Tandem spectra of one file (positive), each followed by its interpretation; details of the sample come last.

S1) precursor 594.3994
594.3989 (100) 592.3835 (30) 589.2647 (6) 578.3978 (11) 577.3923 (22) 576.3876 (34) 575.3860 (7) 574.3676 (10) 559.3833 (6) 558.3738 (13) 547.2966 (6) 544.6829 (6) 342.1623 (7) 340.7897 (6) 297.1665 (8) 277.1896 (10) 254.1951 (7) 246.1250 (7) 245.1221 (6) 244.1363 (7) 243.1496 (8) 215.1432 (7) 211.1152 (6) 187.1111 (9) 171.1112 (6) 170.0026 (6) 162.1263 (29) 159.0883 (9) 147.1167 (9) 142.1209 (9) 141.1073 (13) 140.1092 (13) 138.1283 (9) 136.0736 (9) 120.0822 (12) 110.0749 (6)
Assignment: Ion formula probably C33H56NO8+. RT = 4.6 min

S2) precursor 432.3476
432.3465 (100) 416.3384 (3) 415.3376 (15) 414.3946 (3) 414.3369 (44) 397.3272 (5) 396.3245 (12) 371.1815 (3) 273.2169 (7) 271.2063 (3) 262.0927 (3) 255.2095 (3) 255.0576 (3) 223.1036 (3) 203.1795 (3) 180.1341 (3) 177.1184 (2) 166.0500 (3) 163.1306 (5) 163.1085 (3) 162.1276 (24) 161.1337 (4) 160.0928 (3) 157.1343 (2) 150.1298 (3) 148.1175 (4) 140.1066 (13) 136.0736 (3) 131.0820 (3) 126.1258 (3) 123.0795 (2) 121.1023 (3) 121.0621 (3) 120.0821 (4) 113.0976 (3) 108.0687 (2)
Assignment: Ion formula probably C27H46NO3+. A better scan would help confirm this. RT = 4.6 min.
Fragment ions: 120.0821 = C8H10N+; 121.1023 = C9H13+; 123.0795 = C8H11O+; 140.1066 = C8H14NO+; 161.1337 = C12H17+; 162.1276 = C11H16N+; 166.0500 = C8H8NO3+; 203.1795 = C15H23+; 255.2095 = C19H27+ (C8H19NO3 lost); 271.2063 = C19H27O+ (C8H19NO2 lost); 396.3245 = C27H42NO+ (2 H2O lost); 414.3369 = C27H44NO2+ (H2O lost); 432.3465 = C27H46NO3+ (precursor)

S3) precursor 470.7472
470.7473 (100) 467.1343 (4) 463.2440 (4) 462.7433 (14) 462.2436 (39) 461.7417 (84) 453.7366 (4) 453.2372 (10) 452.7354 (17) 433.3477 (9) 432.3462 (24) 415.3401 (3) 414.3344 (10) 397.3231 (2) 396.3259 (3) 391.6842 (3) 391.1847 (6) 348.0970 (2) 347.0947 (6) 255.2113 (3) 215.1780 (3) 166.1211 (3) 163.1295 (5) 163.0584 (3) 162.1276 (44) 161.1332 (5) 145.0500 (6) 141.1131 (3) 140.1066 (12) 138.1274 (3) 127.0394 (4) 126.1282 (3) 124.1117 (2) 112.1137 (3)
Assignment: Precursor loses H2O to 452.7354. Small ions: 162.1276 C11H16N+, 161.1332 C12H17+. RT = 4.7 min

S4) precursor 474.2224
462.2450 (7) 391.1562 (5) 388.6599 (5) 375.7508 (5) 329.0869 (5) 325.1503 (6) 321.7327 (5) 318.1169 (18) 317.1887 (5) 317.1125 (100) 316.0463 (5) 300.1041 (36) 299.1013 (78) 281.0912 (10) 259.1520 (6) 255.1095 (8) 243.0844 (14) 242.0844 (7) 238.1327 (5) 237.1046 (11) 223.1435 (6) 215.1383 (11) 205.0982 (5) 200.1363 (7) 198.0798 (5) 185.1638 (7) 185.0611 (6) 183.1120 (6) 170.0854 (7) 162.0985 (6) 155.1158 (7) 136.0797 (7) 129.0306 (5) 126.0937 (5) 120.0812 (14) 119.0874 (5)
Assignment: Ion formula probably C24H32N3O7+. A better scan would help confirm this. RT = 4.3 min.
Fragment ions: 120.0812 = C8H10N+; 129.0306 = C4H5N2O3+; 183.1120 = C9H15N2O2+; 185.0611 = C12H9O2+; 185.1638 = C10H21N2O+; 205.0982 = C11H13N2O2+; 215.1383 = C10H19N2O3+; 223.1435 = C12H19N2O2+; 238.1327 = C15H16N3+; 281.0912 = C16H13N2O3+ (C8H19NO4 lost); 299.1013 = C16H15N2O4+ (C8H17NO3 lost); 316.0463 = C15H10NO7+ (C9H22N2 lost); 317.1125 = C16H17N2O5+ (C8H15NO2 lost); 317.1887 = C23H25O+ (CH7N3O6 lost)

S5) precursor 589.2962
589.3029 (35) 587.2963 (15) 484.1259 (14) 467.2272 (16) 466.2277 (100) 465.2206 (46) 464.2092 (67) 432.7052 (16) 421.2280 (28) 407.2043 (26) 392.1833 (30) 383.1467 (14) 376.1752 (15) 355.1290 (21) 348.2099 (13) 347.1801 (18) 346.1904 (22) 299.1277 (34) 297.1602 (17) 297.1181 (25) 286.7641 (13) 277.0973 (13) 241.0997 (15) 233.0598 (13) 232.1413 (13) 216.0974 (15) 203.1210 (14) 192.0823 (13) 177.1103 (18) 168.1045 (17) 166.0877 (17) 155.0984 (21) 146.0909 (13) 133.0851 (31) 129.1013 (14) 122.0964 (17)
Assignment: Ion formula probably C33H41N4O6+. A better scan would help confirm this. RT = 6.1 min.
Structure candidates for C33H40N4O6 [M+H]+, most likely first: CCC1=C(C)C(C=c2[nH]c(=Cc3[nH]c(CC4NC(=O)C(C)=C4CC)c(C)c3CCC(=O)O)c(CCC(=O)O)c2C)=NC1=O (0.28); something else (0.72)
Fragment ions: 122.0964 = C8H12N+; 129.1013 = C6H13N2O+; 192.0823 = C14H10N+; 216.0974 = C8H14N3O4+; 233.0598 = C16H9O2+; 241.0997 = C19H13+; 277.0973 = C17H13N2O2+; 297.1181 = C12H17N4O5+; 297.1602 = C18H21N2O2+; 346.1904 = C22H24N3O+; 347.1801 = C27H23+; 355.1290 = C19H19N2O5+; 376.1752 = C20H26NO6+; 383.1467 = C22H23O6+; 421.2280 = C29H29N2O+ (C4H12N2O5 lost); 465.2206 = C30H29N2O3+ (C3H12N2O3 lost); 467.2272 = C25H31N4O5+ (C8H10O lost)

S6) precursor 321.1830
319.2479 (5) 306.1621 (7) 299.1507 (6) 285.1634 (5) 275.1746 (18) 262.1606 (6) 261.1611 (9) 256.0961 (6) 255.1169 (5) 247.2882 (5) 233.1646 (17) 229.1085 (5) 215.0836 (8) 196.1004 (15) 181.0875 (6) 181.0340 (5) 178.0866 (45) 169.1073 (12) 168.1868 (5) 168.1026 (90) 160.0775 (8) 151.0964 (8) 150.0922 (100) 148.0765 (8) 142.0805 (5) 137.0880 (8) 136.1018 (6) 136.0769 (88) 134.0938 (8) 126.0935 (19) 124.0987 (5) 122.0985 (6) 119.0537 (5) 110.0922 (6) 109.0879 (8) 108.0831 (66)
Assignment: Ion formula probably C17H25N2O4+. A better scan would help confirm this. RT = 5.1 min.
Fragment ions: 136.0769 = C8H10NO+ (C9H15NO3 lost); 148.0765 = C9H10NO+ (C8H15NO3 lost); 150.0922 = C9H12NO+ (C8H13NO3 lost); 168.1026 = C9H14NO2+ (C8H11NO2 lost); 178.0866 = C10H12NO2+ (C7H13NO2 lost); 233.1646 = C14H21N2O+ (C3H4O3 lost); 261.1611 = C15H21N2O2+ (C2H4O2 lost); 275.1746 = C16H23N2O2+ (CH2O2 lost)

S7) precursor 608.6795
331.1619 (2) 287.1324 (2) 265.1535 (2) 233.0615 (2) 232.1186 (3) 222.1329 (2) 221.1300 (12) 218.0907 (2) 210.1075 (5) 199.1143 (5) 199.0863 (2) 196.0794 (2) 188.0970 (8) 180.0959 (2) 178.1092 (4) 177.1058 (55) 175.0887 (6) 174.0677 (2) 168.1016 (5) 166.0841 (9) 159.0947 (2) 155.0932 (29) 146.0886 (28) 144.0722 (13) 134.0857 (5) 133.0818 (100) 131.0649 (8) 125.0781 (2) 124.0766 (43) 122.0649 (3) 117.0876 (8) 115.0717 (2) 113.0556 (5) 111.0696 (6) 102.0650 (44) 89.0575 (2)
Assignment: Small ions: 124.0766 C7H10NO+, 102.0650 C3H8N3O+. RT = 5.8 min

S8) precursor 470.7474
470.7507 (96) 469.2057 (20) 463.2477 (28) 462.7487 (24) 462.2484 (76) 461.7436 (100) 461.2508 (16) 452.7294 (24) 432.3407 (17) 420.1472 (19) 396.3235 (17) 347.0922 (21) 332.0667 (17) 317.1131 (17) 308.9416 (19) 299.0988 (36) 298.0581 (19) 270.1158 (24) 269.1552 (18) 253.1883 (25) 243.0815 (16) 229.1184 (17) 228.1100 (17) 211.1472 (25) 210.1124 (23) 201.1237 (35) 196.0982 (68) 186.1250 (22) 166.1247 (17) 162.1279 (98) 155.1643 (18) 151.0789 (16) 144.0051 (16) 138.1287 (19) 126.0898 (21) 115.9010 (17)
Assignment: Small ions: 162.1279 C11H16N+, 138.1287 C9H16N+. RT = 4.6 min

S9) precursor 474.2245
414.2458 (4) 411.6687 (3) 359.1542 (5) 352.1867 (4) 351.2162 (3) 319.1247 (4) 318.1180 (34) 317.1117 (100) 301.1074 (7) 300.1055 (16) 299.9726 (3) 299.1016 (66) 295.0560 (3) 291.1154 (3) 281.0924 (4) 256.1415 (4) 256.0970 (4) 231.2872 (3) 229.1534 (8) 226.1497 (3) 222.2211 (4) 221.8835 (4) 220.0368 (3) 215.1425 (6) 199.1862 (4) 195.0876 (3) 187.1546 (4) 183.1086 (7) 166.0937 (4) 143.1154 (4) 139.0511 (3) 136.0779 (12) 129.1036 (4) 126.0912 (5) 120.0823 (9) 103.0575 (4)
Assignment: Composition C24H32N3O7+; not identified further. A better scan would help confirm this. RT = 4.3 min.
Fragment ions: 126.0912 = C7H12NO+; 215.1425 = C15H19O+; 229.1534 = C11H21N2O3+; 281.0924 = C16H13N2O3+ (C8H19NO4 lost); 299.1016 = C16H15N2O4+ (C8H17NO3 lost); 317.1117 = C16H17N2O5+ (C8H15NO2 lost)

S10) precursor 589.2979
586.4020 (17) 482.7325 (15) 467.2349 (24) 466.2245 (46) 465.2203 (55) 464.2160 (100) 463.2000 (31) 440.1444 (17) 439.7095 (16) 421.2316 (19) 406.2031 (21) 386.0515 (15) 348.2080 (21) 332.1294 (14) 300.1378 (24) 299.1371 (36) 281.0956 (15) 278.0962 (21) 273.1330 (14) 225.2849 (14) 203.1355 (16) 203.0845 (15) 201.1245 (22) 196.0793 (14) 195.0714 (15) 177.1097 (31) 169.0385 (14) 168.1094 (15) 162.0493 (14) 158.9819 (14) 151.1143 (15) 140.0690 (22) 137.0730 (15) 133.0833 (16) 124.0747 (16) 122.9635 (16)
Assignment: Ion formula probably C33H41N4O6+. A better scan would help confirm this. RT = 6.2 min.
Structure candidates for C33H40N4O6 [M+H]+, most likely first: CCC1=C(C)C(C=c2[nH]c(=Cc3[nH]c(CC4NC(=O)C(C)=C4CC)c(C)c3CCC(=O)O)c(CCC(=O)O)c2C)=NC1=O (0.29); something else (0.71)
Fragment ions: 195.0714 = C4H11N4O5+; 201.1245 = C9H17N2O3+; 203.0845 = C16H11+; 278.0962 = C21H12N+; 281.0956 = C21H13O+; 300.1378 = C21H18NO+; 332.1294 = C21H18NO3+; 348.2080 = C22H26N3O+; 406.2031 = C25H28NO4+ (C8H13N3O2 lost); 421.2316 = C22H33N2O6+ (C11H8N2 lost); 464.2160 = C26H30N3O5+ (C7H11NO lost); 465.2203 = C30H29N2O3+ (C3H12N2O3 lost); 466.2245 = C27H32NO6+ (C6H9N3 lost); 467.2349 = C30H31N2O3+ (C3H10N2O3 lost)

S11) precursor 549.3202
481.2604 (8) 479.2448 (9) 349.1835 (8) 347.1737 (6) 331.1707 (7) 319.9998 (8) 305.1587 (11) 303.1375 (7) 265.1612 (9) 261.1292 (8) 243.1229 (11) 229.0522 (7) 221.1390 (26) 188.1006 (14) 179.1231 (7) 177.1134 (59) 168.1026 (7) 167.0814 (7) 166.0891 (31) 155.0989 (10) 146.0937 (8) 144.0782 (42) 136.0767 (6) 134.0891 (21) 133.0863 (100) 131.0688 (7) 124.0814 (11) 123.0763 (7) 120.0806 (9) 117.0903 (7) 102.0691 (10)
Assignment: Small ions: 136.0767 C8H10NO+, 120.0806 C8H10N+. RT = 5.1 min

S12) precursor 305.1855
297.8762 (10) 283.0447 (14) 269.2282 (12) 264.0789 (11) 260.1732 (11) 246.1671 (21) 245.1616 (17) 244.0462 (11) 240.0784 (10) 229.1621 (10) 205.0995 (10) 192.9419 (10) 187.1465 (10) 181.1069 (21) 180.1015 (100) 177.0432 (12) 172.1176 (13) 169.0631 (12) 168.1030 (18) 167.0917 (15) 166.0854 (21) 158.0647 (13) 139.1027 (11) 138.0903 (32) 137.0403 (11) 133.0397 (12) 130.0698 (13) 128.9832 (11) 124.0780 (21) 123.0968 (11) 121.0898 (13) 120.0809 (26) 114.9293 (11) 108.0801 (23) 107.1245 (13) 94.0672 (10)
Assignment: Ion formula probably C17H25N2O3+. Some main peaks are unassigned, so the spectrum may be mixed. RT = 4.7 min

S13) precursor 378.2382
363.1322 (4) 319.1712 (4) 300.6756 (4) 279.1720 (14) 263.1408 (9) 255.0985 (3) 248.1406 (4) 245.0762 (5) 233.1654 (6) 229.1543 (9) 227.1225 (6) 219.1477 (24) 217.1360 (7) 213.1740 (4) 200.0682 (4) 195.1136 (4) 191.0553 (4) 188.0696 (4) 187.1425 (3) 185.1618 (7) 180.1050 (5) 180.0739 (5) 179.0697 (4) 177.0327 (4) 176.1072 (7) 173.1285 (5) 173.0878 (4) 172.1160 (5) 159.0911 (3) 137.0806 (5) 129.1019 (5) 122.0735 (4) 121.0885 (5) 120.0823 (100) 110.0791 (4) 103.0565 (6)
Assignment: C20H32N3O4+; most likely C20H31N3O4 as [M+H]+. No structure assigned. Some main peaks are unassigned, so the spectrum may be mixed. RT = 4.2 min

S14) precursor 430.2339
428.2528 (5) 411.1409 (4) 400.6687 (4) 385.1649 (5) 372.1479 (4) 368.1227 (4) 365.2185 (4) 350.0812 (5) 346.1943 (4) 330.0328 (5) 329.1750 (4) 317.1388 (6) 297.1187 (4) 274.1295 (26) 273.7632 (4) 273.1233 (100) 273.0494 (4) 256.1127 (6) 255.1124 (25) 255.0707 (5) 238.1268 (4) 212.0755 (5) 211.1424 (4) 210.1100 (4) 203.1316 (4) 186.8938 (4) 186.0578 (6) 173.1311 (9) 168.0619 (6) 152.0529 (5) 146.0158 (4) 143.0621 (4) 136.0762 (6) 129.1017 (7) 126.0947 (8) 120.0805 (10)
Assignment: Ion formula probably C23H32N3O5+. A better scan would help confirm this. RT = 4.2 min.
Fragment ions: 120.0805 = C8H10N+; 129.1017 = C6H13N2O+; 136.0762 = C8H10NO+; 168.0619 = C3H10N3O5+; 173.1311 = C13H17+; 255.1124 = C15H15N2O2+ (C8H17NO3 lost); 273.0494 = C13H9N2O5+ (C10H23N lost); 273.1233 = C15H17N2O3+ (C8H15NO2 lost); 317.1388 = C18H21O5+ (C5H11N3 lost); 329.1750 = C20H25O4+ (C3H7N3O lost)

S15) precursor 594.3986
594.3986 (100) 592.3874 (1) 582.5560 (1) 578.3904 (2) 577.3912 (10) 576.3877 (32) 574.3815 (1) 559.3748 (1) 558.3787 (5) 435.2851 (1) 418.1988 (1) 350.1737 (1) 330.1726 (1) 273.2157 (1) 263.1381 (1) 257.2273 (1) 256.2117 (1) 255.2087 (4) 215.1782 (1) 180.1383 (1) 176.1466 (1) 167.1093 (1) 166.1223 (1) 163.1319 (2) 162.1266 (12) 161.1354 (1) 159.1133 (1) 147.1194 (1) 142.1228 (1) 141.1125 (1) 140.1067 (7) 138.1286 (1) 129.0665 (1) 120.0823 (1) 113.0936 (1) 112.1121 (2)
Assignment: C33H56NO8+; most likely C33H55NO8 as [M+H]+. No structure assigned. Class: Steroids and steroid derivatives. RT = 4.6 min.
Fragment ions: 112.1121 = C7H14N+; 140.1067 = C8H14NO+; 162.1266 = C11H16N+; 255.2087 = C19H27+; 558.3787 = C33H52NO6+ (2 H2O lost); 576.3877 = C33H54NO7+ (H2O lost); 594.3986 = C33H56NO8+ (precursor)

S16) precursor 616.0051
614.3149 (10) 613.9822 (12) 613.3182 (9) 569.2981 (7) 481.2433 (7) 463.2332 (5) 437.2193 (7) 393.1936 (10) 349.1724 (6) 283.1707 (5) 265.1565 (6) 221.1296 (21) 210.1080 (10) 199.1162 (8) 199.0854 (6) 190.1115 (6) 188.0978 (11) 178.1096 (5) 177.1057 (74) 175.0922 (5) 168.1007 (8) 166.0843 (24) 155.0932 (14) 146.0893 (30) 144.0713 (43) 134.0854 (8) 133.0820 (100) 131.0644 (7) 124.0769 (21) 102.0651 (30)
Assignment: Small ions: 124.0769 C7H10NO+, 102.0651 C3H8N3O+. RT = 5.8 min

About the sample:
Source: Homo sapiens
MS platform: maXis
Study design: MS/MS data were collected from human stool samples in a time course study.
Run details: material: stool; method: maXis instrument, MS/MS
Dataset: Human Stool Study from Human Stool
